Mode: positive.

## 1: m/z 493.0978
S, over 33%:
317.0657 [C16H13O7+], 318.0697
M, 8 to 33%:
71.0130 [C3H3O2+], 73.0290 [C3H5O2+], 85.0292 [C4H5O2+], 123.0444 [C7H7O2+], 134.0363, 137.0235 [C7H5O3+], 167.0341 [C8H7O4+], 274.0471 [C14H10O6+•]
W, up to 8%:
124.0157
ID: C22H21O13+; most likely C22H20O13 as [M+H]+. No structure assigned. Class: Flavonoids. This scan alone may not settle the call. Confidence 0.93. Retention 21.7 min.
Structure candidates for C22H20O13 [M+H]+, most likely first: 19% COc1cc(O)c2c(=O)c(OC3OC(C(=O)O)C(O)C(O)C3O)c(-c3ccc(O)c(O)c3)oc2c1 (in silico) | 81% other

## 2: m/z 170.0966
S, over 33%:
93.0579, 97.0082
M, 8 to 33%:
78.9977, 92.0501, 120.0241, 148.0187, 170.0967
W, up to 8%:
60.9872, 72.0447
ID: Composition C12H12N+; not identified further. Retention 21.7 min.

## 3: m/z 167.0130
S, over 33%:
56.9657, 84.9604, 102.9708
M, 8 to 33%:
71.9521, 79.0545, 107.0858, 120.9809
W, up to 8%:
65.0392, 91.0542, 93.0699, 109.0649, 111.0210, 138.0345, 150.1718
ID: Probably not a sample metabolite as such: calcium adduct ion, CaC5H7N2O2+. Confidence 0.75. Retention 21.7 min.

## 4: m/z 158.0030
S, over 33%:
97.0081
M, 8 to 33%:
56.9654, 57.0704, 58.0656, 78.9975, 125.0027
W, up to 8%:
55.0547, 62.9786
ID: No formula scored well. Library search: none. Retention 21.7 min.

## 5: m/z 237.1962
S, over 33%:
70.0659 [C4H8N+], 237.1961 [C14H25N2O+ precursor]
M, 8 to 33%:
79.0543 [C6H7+], 93.0701 [C7H9+], 97.0080, 105.0700 [C8H9+], 119.0858 [C9H11+], 120.0238, 121.1017 [C9H13+], 134.0393, 138.1277 [C9H16N+], 161.1327 [C12H17+], 178.1591 [C12H20N+]
W, up to 8%:
67.0547 [C5H7+], 91.0548 [C7H7+]
ID: Ion formula probably C14H25N2O+. Confidence 0.54. Retention 21.7 min.

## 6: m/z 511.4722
S, over 33%:
55.0551 [C4H7+], 57.0707 [C4H9+]
M, 8 to 33%:
53.0027 [C3HO+], 71.0858 [C5H11+], 101.0601 [C5H9O2+]
W, up to 8%:
59.0493 [C3H7O+], 83.0495 [C5H7O+], 111.0445 [C6H7O2+], 112.8819, 240.9230, 247.7399
ID: Ion formula probably C32H63O4+. Class: Fatty Acyls. Confidence 0.75. Retention 21.8 min.

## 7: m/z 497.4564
S, over 33%:
55.0551 [C4H7+], 57.0707 [C4H9+], 71.0864 [C5H11+]
M, 8 to 33%:
59.0496 [C3H7O+], 83.0492 [C5H7O+], 85.1015 [C6H13+], 101.0599 [C5H9O2+]
W, up to 8%:
53.0028 [C3HO+], 111.0444 [C6H7O2+], 129.0552 [C6H9O3+], 435.1246
ID: Ion formula probably C31H61O4+. Confidence 0.81. Retention 21.8 min.

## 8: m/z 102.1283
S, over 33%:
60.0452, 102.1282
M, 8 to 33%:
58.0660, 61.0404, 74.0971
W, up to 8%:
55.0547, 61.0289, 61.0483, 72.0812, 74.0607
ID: Precursor loses C2H4 to 74.0971. Low-mass fragments fit 72.0812 C4H10N+. No formula scored well. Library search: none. Retention 21.7 min.

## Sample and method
Instrument: Thermo-Fisher Q-Orbitrap MS/MS
Preparation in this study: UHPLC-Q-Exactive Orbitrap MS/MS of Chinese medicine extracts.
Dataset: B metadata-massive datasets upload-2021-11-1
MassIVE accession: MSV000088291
